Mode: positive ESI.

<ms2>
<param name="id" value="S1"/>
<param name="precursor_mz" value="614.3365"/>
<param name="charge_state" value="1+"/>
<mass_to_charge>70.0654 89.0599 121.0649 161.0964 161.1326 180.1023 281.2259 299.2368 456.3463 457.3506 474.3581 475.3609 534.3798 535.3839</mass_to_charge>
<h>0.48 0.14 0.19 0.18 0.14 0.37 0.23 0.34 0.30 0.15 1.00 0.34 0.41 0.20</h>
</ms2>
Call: Mass differences fit SO3 to 534.3798. Small ions: 161.1326 C12H17+, 121.0649 C8H9O+, 89.0599 C4H9O2+, 70.0654 C4H8N+. Often a marker: 70.0654 (proline immonium); isomers are possible. Candidate ion formulas, none certain: C31H52NO9S+ (score 0.09, explains 92%). Observed at 208 s.

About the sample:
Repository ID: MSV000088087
